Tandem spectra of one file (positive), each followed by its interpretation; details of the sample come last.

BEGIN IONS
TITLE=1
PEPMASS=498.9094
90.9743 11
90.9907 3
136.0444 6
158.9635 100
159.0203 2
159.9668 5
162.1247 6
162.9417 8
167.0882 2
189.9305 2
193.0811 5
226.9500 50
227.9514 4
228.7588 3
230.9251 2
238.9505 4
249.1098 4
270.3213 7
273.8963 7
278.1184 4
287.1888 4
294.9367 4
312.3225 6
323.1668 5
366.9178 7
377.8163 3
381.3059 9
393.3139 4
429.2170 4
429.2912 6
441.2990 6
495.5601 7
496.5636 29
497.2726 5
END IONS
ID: Likely inorganic or metal-containing ion. This scan alone may not settle the call. Estimated probability 0.55. Eluted at 649 s.

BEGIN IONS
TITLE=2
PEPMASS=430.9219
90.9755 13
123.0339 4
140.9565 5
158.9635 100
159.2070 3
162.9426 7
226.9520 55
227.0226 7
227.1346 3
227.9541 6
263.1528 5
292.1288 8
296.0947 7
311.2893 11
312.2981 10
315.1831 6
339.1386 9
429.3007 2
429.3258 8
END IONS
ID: Likely inorganic or metal-containing ion. Estimated probability 0.80. Eluted at 668 s.

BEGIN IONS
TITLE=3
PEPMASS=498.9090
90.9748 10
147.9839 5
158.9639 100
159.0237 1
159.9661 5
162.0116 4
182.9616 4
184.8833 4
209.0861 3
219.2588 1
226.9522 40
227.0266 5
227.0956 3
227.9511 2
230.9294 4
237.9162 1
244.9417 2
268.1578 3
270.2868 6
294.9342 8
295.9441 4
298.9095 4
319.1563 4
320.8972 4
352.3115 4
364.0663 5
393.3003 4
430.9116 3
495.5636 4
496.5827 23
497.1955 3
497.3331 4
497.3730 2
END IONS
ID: Likely inorganic or metal-containing ion. This scan alone may not settle the call. Estimated probability 0.74. Eluted at 668 s.

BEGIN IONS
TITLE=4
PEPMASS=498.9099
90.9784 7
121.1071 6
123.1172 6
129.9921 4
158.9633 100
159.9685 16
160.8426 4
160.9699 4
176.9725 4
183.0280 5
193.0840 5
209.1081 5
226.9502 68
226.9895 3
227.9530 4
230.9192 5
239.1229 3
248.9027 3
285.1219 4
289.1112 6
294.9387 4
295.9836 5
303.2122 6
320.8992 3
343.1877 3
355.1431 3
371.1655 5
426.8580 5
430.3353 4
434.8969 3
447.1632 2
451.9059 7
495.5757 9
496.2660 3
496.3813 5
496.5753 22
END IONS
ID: Likely inorganic or metal-containing ion. Estimated probability 0.80. Eluted at 670 s.

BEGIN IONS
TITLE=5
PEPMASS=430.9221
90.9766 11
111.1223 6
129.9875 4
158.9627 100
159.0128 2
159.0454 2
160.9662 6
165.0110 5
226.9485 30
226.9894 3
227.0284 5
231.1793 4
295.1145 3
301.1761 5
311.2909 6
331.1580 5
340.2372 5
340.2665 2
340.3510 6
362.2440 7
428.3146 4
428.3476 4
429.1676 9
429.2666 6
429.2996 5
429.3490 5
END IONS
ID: Likely inorganic or metal-containing ion. Estimated probability 0.80. Eluted at 671 s.

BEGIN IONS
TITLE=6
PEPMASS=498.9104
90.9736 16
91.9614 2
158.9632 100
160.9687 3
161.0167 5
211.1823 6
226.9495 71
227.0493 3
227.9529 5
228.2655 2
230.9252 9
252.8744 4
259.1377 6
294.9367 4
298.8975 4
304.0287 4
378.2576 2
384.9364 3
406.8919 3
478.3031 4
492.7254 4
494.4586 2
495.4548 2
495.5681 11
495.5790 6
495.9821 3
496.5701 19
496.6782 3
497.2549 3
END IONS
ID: Likely inorganic or metal-containing ion. Estimated probability 0.80. Eluted at 671 s.

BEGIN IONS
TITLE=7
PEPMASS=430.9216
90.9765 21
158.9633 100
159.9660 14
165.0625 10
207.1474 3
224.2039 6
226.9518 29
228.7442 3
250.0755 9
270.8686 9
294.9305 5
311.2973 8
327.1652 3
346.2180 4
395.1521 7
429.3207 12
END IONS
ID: Likely inorganic or metal-containing ion. Estimated probability 0.80. Eluted at 703 s.

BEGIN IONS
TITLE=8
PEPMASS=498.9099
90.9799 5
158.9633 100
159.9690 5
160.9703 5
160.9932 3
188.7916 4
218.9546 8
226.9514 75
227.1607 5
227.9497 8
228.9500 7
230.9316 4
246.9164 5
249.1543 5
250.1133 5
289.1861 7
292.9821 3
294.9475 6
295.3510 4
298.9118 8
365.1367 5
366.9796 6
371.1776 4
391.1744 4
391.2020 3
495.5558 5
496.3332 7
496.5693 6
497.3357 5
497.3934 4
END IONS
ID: Likely inorganic or metal-containing ion. Estimated probability 0.80. Eluted at 703 s.

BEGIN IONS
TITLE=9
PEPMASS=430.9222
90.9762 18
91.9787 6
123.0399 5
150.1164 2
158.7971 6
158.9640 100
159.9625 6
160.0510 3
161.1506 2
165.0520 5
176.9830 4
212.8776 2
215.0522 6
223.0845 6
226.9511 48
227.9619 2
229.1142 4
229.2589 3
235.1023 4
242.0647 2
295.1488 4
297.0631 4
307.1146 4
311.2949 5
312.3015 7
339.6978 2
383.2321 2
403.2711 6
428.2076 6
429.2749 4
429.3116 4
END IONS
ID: Likely inorganic or metal-containing ion. Estimated probability 0.80. Eluted at 736 s.

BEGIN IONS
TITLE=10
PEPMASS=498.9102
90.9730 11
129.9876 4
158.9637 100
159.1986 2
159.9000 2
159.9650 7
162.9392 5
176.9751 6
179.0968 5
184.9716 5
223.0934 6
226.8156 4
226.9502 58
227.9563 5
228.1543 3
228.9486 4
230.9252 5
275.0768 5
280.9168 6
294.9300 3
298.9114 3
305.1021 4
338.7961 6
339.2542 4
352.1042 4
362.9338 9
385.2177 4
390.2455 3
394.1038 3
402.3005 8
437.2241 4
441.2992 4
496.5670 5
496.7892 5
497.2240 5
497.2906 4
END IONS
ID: Likely inorganic or metal-containing ion. Estimated probability 0.80. Eluted at 736 s.

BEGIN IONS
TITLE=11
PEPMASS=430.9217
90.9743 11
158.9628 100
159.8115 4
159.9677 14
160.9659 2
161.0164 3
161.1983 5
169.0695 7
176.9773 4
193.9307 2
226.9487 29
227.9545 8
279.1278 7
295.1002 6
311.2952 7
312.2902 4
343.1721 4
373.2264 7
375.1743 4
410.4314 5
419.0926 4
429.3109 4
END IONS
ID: Likely inorganic or metal-containing ion. Estimated probability 0.80. Eluted at 737 s.

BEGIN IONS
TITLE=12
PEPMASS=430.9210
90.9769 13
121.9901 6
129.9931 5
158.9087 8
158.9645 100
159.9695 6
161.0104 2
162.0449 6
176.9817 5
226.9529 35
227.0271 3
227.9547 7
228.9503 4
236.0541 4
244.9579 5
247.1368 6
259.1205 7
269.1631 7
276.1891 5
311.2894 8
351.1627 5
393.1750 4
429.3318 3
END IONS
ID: Likely inorganic or metal-containing ion. Estimated probability 0.80. Eluted at 766 s.

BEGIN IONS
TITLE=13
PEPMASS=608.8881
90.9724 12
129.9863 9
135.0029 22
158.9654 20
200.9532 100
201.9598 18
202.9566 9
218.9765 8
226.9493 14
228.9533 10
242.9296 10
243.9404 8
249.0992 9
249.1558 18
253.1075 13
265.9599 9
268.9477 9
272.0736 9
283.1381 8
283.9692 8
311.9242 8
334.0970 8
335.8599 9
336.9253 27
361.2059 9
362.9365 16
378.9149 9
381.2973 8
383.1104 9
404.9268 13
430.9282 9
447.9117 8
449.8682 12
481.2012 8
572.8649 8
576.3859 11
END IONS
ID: Likely inorganic or metal-containing ion. This scan alone may not settle the call. Estimated probability 0.78. Eluted at 778 s.

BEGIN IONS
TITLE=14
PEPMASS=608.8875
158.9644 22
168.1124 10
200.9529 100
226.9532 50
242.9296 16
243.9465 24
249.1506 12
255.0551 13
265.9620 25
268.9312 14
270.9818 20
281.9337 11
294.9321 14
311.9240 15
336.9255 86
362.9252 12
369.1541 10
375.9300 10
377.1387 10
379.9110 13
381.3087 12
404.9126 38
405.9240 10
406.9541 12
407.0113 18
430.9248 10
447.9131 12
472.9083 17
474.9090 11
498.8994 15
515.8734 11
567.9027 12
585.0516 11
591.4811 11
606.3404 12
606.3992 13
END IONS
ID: Likely inorganic or metal-containing ion. This scan alone may not settle the call. Estimated probability 0.78. Eluted at 779 s.

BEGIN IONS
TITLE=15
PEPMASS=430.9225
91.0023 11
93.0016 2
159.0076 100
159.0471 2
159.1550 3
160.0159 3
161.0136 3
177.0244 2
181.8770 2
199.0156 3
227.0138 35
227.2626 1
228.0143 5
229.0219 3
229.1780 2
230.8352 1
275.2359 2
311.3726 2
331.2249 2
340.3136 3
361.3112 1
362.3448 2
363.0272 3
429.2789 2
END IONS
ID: Likely inorganic or metal-containing ion. This scan alone may not settle the call. Estimated probability 0.61. Eluted at 788 s.

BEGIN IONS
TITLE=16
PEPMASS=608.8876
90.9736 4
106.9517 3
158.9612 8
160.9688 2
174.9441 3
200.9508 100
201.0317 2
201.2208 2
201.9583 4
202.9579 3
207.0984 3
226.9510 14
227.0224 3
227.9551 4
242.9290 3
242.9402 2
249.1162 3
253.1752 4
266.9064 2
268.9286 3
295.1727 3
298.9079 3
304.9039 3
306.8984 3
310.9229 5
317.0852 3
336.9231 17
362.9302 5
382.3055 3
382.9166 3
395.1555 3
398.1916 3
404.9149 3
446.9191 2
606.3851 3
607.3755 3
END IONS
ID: Likely inorganic or metal-containing ion. Estimated probability 0.80. Eluted at 790 s.

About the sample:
Organism or sample type: Acropora yongei
Mass spectrometer: maXis
Preparation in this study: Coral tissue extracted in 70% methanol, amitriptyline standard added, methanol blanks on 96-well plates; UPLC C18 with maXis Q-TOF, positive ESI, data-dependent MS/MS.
Extract: 70% methanol
Material: coral tissue extract
Method: C18 UPLC, positive ESI, maXis Q-TOF
Title: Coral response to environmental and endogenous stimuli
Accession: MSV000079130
